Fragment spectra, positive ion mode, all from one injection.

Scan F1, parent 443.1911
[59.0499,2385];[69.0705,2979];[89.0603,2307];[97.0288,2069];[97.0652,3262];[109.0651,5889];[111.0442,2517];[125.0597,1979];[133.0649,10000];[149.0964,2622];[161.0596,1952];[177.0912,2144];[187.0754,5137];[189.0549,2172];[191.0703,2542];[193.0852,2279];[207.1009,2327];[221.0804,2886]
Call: Fragments with one fitting formula: 149.0964 C10H13O+, 125.0597 C7H9O2+, 111.0442 C6H7O2+, 109.0651 C7H9O+, 97.0652 C6H9O+, 97.0288 C5H5O2+, 89.0603 C4H9O2+. Possible markers: 89.0603 (polyethylene glycol unit). RT 1.9 min.

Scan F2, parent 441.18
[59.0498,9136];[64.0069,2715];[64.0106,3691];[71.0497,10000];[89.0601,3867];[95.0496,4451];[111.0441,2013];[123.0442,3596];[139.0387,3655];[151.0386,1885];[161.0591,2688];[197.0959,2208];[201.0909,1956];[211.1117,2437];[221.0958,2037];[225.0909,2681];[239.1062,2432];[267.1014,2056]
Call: Fragments with one fitting formula: 139.0387 C7H7O3+, 123.0442 C7H7O2+, 111.0441 C6H7O2+, 95.0496 C6H7O+, 89.0601 C4H9O2+, 71.0497 C4H7O+. Possible markers: 89.0601 (polyethylene glycol unit). RT 1.9 min.

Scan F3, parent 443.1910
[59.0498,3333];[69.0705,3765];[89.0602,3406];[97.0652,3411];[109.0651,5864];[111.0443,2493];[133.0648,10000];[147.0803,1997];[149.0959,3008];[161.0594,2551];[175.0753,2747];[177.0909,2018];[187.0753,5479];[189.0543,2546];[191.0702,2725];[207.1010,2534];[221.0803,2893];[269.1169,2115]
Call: Fragments with one fitting formula: 149.0959 C10H13O+, 147.0803 C10H11O+, 111.0443 C6H7O2+, 109.0651 C7H9O+, 97.0652 C6H9O+, 89.0602 C4H9O2+. Possible markers: 89.0602 (polyethylene glycol unit). RT 1.9 min.

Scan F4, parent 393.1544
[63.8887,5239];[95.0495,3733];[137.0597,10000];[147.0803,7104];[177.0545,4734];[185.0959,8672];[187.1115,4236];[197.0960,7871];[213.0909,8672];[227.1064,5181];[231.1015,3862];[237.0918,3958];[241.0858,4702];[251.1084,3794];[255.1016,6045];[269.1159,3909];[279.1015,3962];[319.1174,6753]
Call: Fragments with one fitting formula: 147.0803 C10H11O+, 95.0495 C6H7O+. RT 1.9 min.

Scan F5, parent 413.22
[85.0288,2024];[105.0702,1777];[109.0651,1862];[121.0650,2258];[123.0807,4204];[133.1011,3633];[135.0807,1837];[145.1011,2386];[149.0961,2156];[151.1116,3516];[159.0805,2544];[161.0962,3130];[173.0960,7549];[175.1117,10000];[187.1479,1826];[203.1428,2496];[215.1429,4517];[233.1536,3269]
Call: Fragments with one fitting formula: 151.1116 C10H15O+, 149.0961 C10H13O+, 145.1011 C11H13+, 135.0807 C9H11O+, 133.1011 C10H13+, 123.0807 C8H11O+, 121.0650 C8H9O+, 109.0651 C7H9O+, 105.0702 C8H9+, 85.0288 C4H5O2+. RT 2.0 min.

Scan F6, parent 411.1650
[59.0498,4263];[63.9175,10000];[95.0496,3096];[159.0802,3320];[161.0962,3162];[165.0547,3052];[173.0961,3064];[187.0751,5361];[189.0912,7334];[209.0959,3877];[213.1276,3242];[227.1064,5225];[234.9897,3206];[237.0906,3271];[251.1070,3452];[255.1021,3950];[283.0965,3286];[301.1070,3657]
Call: Fragments with one fitting formula: 159.0802 C11H11O+, 95.0496 C6H7O+. RT 2.0 min.

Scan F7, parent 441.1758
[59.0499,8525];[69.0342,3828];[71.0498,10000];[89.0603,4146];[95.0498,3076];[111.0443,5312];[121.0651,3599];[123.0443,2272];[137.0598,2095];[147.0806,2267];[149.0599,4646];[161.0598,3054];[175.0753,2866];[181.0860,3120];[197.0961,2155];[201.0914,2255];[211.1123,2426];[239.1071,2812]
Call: Fragments with one fitting formula: 123.0443 C7H7O2+, 121.0651 C8H9O+, 111.0443 C6H7O2+, 95.0498 C6H7O+, 89.0603 C4H9O2+. Possible markers: 89.0603 (polyethylene glycol unit). RT 2.0 min.

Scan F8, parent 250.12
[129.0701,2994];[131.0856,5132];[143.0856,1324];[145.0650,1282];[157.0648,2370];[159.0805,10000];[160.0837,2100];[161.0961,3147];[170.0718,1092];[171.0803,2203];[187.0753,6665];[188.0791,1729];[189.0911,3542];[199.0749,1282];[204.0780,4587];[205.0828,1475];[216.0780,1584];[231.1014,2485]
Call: Fragments with one fitting formula: 171.0803 C12H11O+, 143.0856 C11H11+, 131.0856 C10H11+, 129.0701 C10H9+. RT 2.0 min.

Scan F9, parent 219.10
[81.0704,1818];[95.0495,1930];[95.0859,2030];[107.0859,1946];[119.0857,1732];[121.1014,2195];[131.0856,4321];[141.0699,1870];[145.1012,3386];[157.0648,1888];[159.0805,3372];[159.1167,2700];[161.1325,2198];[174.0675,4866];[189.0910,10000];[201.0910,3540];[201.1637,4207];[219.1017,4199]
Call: Fragments with one fitting formula: 159.1167 C12H15+, 145.1012 C11H13+, 141.0699 C11H9+, 131.0856 C10H11+, 121.1014 C9H13+, 119.0857 C9H11+, 107.0859 C8H11+, 95.0859 C7H11+, 95.0495 C6H7O+, 81.0704 C6H9+. RT 2.0 min.

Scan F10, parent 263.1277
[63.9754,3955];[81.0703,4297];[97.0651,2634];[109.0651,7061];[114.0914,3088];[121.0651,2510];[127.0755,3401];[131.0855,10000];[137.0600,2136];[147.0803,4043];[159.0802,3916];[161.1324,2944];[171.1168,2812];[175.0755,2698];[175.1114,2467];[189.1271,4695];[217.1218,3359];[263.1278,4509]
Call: Fragments with one fitting formula: 171.1168 C13H15+, 161.1324 C12H17+, 159.0802 C11H11O+, 147.0803 C10H11O+, 137.0600 C8H9O2+, 131.0855 C10H11+, 127.0755 C7H11O2+, 121.0651 C8H9O+, 114.0914 C6H12NO+, 109.0651 C7H9O+, 97.0651 C6H9O+, 81.0703 C6H9+. RT 2.0 min.

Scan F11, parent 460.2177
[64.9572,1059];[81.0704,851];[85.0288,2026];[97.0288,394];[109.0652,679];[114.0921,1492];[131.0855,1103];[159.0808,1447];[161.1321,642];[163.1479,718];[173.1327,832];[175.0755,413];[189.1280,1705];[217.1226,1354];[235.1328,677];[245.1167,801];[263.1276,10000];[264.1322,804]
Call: Fragments with one fitting formula: 173.1327 C13H17+, 163.1479 C12H19+, 131.0855 C10H11+, 109.0652 C7H9O+, 85.0288 C4H5O2+, 81.0704 C6H9+. RT 2.0 min.

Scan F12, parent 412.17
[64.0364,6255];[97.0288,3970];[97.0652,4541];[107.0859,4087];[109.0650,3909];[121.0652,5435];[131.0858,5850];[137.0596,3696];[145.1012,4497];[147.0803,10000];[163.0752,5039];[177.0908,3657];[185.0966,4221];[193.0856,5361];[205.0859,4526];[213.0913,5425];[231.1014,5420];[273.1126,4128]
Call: Fragments with one fitting formula: 147.0803 C10H11O+, 145.1012 C11H13+, 131.0858 C10H11+, 121.0652 C8H9O+, 109.0650 C7H9O+, 107.0859 C8H11+, 97.0652 C6H9O+, 97.0288 C5H5O2+. RT 2.1 min.

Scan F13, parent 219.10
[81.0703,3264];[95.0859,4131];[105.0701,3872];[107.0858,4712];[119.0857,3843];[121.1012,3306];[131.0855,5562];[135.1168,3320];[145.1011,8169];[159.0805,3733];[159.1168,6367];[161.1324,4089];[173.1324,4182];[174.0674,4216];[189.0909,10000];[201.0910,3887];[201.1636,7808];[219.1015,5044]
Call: Fragments with one fitting formula: 159.1168 C12H15+, 145.1011 C11H13+, 135.1168 C10H15+, 131.0855 C10H11+, 121.1012 C9H13+, 119.0857 C9H11+, 107.0858 C8H11+, 105.0701 C8H9+, 95.0859 C7H11+, 81.0703 C6H9+. RT 2.1 min.

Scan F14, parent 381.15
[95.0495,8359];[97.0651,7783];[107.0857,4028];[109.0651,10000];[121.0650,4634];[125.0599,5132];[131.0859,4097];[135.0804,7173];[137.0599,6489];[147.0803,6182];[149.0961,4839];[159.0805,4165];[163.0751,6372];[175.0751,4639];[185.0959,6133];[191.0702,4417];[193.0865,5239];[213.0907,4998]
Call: Fragments with one fitting formula: 149.0961 C10H13O+, 147.0803 C10H11O+, 137.0599 C8H9O2+, 135.0804 C9H11O+, 131.0859 C10H11+, 125.0599 C7H9O2+, 121.0650 C8H9O+, 109.0651 C7H9O+, 107.0857 C8H11+, 97.0651 C6H9O+, 95.0495 C6H7O+. RT 2.1 min.

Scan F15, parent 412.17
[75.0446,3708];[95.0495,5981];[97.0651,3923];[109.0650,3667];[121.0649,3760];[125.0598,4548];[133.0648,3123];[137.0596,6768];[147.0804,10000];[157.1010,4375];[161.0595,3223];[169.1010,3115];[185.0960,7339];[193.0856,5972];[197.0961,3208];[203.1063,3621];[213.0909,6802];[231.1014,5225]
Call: Fragments with one fitting formula: 169.1010 C13H13+, 157.1010 C12H13+, 125.0598 C7H9O2+, 121.0649 C8H9O+, 109.0650 C7H9O+, 97.0651 C6H9O+, 95.0495 C6H7O+, 75.0446 C3H7O2+. RT 2.1 min.

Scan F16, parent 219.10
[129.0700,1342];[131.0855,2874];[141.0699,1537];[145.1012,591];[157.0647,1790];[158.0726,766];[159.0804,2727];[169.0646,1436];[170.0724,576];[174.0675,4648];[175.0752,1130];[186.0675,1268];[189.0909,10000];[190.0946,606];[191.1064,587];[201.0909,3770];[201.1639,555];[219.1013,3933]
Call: Fragments with one fitting formula: 157.0647 C11H9O+, 145.1012 C11H13+, 141.0699 C11H9+, 131.0855 C10H11+, 129.0700 C10H9+. RT 2.2 min.

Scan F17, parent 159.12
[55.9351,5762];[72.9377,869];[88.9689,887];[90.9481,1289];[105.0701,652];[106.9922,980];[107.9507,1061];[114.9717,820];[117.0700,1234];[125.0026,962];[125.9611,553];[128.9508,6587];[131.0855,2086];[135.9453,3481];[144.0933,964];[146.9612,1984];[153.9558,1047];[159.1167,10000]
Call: Unknown. RT 2.2 min.

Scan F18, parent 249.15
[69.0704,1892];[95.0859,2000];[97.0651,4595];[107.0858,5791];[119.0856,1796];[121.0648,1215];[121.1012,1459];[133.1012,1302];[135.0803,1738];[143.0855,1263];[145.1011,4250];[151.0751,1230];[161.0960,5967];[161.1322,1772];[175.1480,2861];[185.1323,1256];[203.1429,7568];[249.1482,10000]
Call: Fragments with one fitting formula: 161.0960 C11H13O+, 145.1011 C11H13+, 143.0855 C11H11+, 135.0803 C9H11O+, 133.1012 C10H13+, 121.1012 C9H13+, 121.0648 C8H9O+, 119.0856 C9H11+, 107.0858 C8H11+, 97.0651 C6H9O+, 95.0859 C7H11+, 69.0704 C5H9+. RT 2.2 min.

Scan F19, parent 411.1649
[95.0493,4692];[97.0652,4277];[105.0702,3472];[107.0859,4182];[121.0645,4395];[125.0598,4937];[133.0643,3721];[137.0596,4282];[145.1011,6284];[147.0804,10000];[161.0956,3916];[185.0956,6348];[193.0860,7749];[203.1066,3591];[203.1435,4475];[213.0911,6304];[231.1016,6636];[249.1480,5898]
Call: Fragments with one fitting formula: 147.0804 C10H11O+, 145.1011 C11H13+, 125.0598 C7H9O2+, 121.0645 C8H9O+, 107.0859 C8H11+, 105.0702 C8H9+, 97.0652 C6H9O+, 95.0493 C6H7O+. RT 2.2 min.

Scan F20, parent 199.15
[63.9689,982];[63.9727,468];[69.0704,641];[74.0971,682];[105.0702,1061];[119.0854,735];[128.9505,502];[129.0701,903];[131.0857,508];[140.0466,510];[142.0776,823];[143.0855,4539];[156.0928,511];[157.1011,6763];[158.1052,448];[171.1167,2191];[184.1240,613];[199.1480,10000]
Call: Fragments with one fitting formula: 171.1167 C13H15+, 157.1011 C12H13+, 143.0855 C11H11+, 131.0857 C10H11+, 129.0701 C10H9+, 119.0854 C9H11+, 105.0702 C8H9+, 69.0704 C5H9+. RT 2.2 min.

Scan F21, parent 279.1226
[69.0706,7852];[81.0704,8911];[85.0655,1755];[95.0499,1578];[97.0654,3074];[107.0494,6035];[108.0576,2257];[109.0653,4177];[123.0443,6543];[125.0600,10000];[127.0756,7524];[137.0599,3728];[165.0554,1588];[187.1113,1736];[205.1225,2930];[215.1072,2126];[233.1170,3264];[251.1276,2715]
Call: Fragments with one fitting formula: 137.0599 C8H9O2+, 127.0756 C7H11O2+, 125.0600 C7H9O2+, 123.0443 C7H7O2+, 109.0653 C7H9O+, 107.0494 C7H7O+, 81.0704 C6H9+. RT 2.2 min.

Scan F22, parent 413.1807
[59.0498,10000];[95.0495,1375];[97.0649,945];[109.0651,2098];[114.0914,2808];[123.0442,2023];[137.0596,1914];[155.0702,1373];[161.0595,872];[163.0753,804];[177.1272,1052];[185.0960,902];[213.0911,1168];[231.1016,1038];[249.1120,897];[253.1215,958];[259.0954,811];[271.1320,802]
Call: Fragments with one fitting formula: 155.0702 C8H11O3+, 123.0442 C7H7O2+, 114.0914 C6H12NO+, 109.0651 C7H9O+, 97.0649 C6H9O+, 95.0495 C6H7O+. RT 2.3 min.

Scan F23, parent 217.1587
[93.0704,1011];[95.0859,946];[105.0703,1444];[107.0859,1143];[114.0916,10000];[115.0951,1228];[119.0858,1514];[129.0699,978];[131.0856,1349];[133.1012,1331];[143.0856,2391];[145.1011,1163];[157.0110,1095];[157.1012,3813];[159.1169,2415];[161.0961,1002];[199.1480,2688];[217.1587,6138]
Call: Fragments with one fitting formula: 159.1169 C12H15+, 157.1012 C12H13+, 145.1011 C11H13+, 143.0856 C11H11+, 133.1012 C10H13+, 131.0856 C10H11+, 129.0699 C10H9+, 119.0858 C9H11+, 107.0859 C8H11+, 105.0703 C8H9+, 95.0859 C7H11+, 93.0704 C7H9+. RT 2.4 min.

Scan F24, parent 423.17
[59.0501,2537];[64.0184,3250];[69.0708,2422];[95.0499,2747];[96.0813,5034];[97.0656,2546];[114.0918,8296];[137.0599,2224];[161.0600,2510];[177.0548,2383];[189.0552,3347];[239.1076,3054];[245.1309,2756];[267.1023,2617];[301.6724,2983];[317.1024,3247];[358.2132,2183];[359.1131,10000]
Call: Fragments with one fitting formula: 137.0599 C8H9O2+, 114.0918 C6H12NO+, 96.0813 C6H10N+, 64.0184 C4H2N+. RT 2.4 min.

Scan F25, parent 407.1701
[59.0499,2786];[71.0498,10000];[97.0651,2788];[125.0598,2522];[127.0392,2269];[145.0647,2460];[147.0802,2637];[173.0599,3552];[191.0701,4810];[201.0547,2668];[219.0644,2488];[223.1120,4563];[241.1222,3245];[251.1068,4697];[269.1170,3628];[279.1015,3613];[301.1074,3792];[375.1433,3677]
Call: Fragments with one fitting formula: 147.0802 C10H11O+, 127.0392 C6H7O3+, 125.0598 C7H9O2+, 97.0651 C6H9O+. RT 2.6 min.

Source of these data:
Organism: Euphorbiaceae
Instrument: Q-Exactive Plus
Preparation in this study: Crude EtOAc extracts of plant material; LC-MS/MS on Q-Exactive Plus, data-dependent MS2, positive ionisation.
Material: plant crude extract
Extract: ethyl acetate
Setting: New Caledonia
Method: Q-Exactive Plus, ddMS2, positive mode
Title: New Caledonian Euphorbiaceae part2
